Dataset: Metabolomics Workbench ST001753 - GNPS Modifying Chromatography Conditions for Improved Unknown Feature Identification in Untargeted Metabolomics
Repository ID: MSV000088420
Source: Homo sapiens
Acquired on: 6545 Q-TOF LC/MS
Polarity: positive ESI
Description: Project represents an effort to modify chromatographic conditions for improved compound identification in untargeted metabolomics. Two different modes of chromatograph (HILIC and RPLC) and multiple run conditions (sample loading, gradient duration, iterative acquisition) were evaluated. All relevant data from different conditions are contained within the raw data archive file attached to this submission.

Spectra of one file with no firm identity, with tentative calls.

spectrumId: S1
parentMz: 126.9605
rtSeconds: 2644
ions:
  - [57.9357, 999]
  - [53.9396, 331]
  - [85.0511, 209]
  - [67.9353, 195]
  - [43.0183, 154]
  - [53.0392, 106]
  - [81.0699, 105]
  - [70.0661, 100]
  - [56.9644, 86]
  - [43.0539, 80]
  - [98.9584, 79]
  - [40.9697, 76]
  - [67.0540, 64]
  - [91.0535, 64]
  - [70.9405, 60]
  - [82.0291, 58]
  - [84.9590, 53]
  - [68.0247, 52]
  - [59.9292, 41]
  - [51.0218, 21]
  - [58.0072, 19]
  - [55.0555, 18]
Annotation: Likely inorganic or metal-containing ion.

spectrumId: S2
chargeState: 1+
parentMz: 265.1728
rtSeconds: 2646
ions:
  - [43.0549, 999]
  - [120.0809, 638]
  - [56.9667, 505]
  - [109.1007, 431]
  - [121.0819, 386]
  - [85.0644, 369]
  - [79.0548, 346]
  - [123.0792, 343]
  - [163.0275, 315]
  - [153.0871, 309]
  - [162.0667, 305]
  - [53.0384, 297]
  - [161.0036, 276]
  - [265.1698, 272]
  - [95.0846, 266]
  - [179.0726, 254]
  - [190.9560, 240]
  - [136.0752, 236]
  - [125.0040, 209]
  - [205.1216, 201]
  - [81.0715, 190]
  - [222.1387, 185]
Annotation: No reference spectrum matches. No formula scored well. Low-mass fragments fit 120.0809 C8H10N+, 109.1007 C8H13+, 53.0384 C4H5+.

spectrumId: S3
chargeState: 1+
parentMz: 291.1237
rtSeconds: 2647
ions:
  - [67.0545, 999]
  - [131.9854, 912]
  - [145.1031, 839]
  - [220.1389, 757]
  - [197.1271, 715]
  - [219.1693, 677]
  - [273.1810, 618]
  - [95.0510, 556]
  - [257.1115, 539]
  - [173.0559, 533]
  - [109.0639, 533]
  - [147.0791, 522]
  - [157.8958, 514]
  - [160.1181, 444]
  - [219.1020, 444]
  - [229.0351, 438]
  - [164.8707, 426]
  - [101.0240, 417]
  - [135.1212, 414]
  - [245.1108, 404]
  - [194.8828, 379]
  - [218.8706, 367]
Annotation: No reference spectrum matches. No formula scored well. Low-mass fragments fit 67.0545 C5H7+.

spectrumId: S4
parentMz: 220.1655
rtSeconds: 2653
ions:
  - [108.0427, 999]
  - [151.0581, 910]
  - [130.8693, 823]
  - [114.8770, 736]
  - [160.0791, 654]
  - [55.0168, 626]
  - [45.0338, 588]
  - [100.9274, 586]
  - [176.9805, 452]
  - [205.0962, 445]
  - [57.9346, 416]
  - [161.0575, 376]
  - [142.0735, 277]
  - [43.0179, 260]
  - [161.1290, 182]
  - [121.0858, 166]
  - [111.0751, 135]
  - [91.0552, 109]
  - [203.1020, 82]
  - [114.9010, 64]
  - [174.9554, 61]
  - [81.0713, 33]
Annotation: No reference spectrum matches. No formula scored well. Low-mass fragments fit 121.0858 C5H13O3+, 45.0338 C2H5O+, 43.0179 C2H3O+.

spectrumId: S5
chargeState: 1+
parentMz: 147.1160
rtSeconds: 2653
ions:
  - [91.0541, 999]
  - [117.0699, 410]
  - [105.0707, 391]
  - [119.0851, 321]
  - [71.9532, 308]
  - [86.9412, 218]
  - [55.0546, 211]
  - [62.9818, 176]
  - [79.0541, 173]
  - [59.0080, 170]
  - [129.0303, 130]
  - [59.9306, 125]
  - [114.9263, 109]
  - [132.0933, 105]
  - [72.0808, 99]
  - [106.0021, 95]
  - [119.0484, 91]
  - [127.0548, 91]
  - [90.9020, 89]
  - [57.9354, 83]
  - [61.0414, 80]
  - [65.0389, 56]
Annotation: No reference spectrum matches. No formula scored well. Precursor loses C2H4 to 119.0851, C4H8 to 91.0541, C5H8 to 79.0541. Low-mass fragments fit 119.0851 C9H11+, 117.0699 C9H9+, 91.0541 C7H7+, 79.0541 C6H7+, 65.0389 C5H5+, 55.0546 C4H7+.

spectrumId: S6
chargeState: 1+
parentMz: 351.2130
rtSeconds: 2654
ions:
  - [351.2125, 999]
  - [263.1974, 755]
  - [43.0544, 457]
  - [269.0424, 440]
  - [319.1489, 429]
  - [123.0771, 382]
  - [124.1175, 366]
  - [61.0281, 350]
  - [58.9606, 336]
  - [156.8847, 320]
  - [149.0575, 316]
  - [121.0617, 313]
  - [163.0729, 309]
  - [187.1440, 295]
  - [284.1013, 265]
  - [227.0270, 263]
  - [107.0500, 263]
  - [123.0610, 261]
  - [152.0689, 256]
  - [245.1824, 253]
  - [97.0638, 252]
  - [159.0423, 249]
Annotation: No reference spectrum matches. No formula scored well. Low-mass fragments fit 61.0281 C2H5O2+, 43.0544 C3H7+.

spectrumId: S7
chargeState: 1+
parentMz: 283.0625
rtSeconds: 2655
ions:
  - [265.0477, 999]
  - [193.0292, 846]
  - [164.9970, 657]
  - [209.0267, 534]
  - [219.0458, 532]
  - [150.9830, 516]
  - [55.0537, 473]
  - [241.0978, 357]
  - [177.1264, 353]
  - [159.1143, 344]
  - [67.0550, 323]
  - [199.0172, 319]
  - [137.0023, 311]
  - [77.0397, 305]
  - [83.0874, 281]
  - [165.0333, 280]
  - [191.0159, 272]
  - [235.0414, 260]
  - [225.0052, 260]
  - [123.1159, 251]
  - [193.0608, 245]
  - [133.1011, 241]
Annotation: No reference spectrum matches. No formula scored well. Precursor loses CH2O2 + H2O to 219.0458. Low-mass fragments fit 133.1011 C10H13+, 55.0537 C4H7+.

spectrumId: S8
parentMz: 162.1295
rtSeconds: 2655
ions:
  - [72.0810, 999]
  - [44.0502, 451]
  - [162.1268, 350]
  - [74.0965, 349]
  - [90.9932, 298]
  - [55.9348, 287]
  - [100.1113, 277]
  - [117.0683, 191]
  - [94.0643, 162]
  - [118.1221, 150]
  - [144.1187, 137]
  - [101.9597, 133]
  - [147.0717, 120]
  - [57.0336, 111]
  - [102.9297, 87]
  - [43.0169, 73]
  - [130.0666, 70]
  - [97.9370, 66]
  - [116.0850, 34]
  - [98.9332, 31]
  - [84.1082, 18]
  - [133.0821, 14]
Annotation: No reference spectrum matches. No formula scored well. Precursor loses H2O to 144.1187. Low-mass fragments fit 74.0965 C4H12N+, 72.0810 C4H10N+.
